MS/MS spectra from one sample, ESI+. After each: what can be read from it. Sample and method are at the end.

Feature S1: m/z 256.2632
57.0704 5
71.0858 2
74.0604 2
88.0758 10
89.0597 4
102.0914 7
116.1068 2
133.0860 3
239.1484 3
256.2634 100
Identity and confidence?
Likely Palmitamide, CCCCCCCCCCCCCCCC(N)=O or a close isomer (C16H33NO, [M+H]+). It comes off at 338 s.
Candidates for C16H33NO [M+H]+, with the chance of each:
  Palmitamide, CCCCCCCCCCCCCCCC(N)=O, p=85%
  something else, p=15%
Peak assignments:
  57.0704: C4H9+
  71.0858: C5H11+
  74.0604: C3H8NO+
  88.0758: C4H10NO+
  102.0914: C5H12NO+
  116.1068: C6H14NO+
  256.2634: C16H34NO+ (precursor)

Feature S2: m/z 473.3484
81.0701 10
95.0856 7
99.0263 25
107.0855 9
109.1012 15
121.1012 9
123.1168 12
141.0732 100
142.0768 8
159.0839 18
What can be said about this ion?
By mass alone: 123.1168 C9H15+, 121.1012 C9H13+, 109.1012 C8H13+, 107.0855 C8H11+, 95.0856 C7H11+, 81.0701 C6H9+. Tentative formulas, best first: C27H53O2S2+ 0.11. It comes off at 338 s.

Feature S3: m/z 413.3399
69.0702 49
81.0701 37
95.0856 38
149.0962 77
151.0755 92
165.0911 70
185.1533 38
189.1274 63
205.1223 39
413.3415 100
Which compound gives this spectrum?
Ion formula probably C28H45O2+. This scan alone may not settle the call. It comes off at 338 s.
Peak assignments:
  69.0702: C5H9+
  81.0701: C6H9+
  95.0856: C7H11+
  149.0962: C10H13O+
  151.0755: C9H11O2+
  165.0911: C10H13O2+
  185.1533: C11H21O2+
  189.1274: C13H17O+
  205.1223: C13H17O2+
  413.3415: C28H45O2+ (precursor)

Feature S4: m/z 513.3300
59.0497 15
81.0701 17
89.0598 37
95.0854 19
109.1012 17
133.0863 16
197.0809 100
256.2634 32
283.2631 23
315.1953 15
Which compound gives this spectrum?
By mass alone: 109.1012 C8H13+, 95.0854 C7H11+, 89.0598 C4H9O2+, 81.0701 C6H9+, 59.0497 C3H7O+. Often a marker: 89.0598 (polyethylene glycol unit); isomers are possible. It comes off at 338 s.

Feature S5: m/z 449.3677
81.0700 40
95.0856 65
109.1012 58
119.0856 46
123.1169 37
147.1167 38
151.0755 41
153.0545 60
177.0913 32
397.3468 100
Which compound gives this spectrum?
By mass alone: 147.1167 C11H15+, 123.1169 C9H15+, 119.0856 C9H11+, 109.1012 C8H13+, 95.0856 C7H11+, 81.0700 C6H9+. It comes off at 339 s.

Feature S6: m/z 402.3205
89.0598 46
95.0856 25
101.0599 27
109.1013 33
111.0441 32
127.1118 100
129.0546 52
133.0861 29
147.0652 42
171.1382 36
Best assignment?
Ion formula probably C22H44NO5+. It comes off at 339 s.
Peak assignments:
  95.0856: C7H11+
  101.0599: C5H9O2+
  109.1013: C8H13+
  111.0441: C6H7O2+
  127.1118: C8H15O+
  129.0546: C6H9O3+
  147.0652: C6H11O4+
  171.1382: C10H19O2+

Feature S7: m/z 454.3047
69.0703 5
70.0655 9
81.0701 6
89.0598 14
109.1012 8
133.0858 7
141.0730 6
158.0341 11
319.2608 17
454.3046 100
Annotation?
By mass alone: 109.1012 C8H13+, 89.0598 C4H9O2+, 81.0701 C6H9+, 70.0655 C4H8N+, 69.0703 C5H9+. Often a marker: 89.0598 (polyethylene glycol unit), 70.0655 (proline immonium); isomers are possible. It comes off at 339 s.

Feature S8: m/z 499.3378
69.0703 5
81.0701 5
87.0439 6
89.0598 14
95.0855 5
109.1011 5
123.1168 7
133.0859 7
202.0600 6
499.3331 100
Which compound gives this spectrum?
By mass alone: 123.1168 C9H15+, 109.1011 C8H13+, 95.0855 C7H11+, 89.0598 C4H9O2+, 87.0439 C4H7O2+, 81.0701 C6H9+, 69.0703 C5H9+. Often a marker: 89.0598 (polyethylene glycol unit); isomers are possible. Tentative formulas, best first: C26H47N2O7+ 0.14. It comes off at 340 s.

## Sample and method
Sample origin: Rattus norvegicus
Instrument: Q Exactive
Material: feces
Dataset: ONR RatStudy
Keywords: Sleep Deprivation
